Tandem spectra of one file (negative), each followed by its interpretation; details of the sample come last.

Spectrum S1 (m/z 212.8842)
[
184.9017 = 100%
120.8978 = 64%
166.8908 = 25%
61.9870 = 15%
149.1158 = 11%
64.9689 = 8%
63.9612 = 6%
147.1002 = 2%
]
Reads as inorganic or metal-containing ion. Retention time: 773 s. Collision energy 30.

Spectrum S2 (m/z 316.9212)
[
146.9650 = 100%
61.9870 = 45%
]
Likely salt cluster ion: N4O12Na3-. Retention time: 770 s. Collision energy 30.

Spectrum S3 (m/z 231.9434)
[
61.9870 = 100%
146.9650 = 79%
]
Likely salt cluster ion: N3O9Na2-. Retention time: 772 s. Collision energy 30.

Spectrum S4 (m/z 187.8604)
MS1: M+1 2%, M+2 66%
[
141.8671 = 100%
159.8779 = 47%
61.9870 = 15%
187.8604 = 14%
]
Reads as inorganic or metal-containing ion. Retention time: 769 s. Collision energy 30.

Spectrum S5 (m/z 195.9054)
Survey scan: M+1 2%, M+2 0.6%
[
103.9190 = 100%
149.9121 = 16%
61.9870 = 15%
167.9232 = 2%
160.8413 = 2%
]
Reads as inorganic or metal-containing ion. Retention time: 771 s. Collision energy 30.

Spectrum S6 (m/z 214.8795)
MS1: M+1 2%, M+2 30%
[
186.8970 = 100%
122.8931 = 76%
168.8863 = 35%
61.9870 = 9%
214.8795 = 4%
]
Reads as inorganic or metal-containing ion. Retention time: 769 s. Collision energy 30.

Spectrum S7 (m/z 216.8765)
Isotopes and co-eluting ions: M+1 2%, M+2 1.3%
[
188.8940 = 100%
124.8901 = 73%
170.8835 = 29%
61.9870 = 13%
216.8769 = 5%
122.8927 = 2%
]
Reads as inorganic or metal-containing ion. Retention time: 771 s. Collision energy 30.

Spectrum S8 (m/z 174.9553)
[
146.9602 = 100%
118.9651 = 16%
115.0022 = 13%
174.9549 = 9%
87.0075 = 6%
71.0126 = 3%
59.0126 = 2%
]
Reads as inorganic or metal-containing ion. Retention time: 773 s. Collision energy 30.

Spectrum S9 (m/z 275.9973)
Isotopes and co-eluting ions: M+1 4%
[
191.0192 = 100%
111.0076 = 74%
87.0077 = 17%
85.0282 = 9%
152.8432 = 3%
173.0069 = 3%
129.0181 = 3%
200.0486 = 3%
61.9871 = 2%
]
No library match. No formula scored well. Small ions: 111.0076 C5H3O3-, 87.0077 C3H3O3-. Retention time: 770 s. Collision energy 30.

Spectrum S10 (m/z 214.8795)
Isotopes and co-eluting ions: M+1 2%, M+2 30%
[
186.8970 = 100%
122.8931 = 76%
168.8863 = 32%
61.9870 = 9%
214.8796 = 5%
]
Reads as inorganic or metal-containing ion. Retention time: 773 s. Collision energy 30.

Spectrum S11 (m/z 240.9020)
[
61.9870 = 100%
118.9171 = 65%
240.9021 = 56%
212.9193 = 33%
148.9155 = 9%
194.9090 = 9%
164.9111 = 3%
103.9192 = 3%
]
Reads as inorganic or metal-containing ion. Retention time: 771 s. Collision energy 30.

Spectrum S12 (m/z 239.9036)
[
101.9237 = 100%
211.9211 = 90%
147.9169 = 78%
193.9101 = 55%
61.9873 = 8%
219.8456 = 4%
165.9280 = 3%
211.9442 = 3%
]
Reads as inorganic or metal-containing ion. Retention time: 772 s. Collision energy 30.

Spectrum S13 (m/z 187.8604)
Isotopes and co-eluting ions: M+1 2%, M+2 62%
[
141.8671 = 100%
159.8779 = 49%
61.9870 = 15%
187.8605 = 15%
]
Reads as inorganic or metal-containing ion. Retention time: 772 s. Collision energy 30.

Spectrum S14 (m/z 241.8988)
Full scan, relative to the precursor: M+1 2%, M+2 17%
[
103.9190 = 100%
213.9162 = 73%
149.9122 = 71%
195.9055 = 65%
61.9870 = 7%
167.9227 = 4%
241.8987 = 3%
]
Reads as inorganic or metal-containing ion. Retention time: 770 s. Collision energy 30.

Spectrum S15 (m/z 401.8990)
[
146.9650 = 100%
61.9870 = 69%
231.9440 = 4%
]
Likely salt cluster ion: N5O15Na4-. Retention time: 769 s. Collision energy 30.

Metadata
Organism or sample type: Arabidopsis thaliana
Acquired on: Thermo Q Exactive HF hybrid Orbitrap
Material: plant tissue
Method: HILIC amide, negative mode
Study: Arabidopsis Nit1 knockout metabolomics
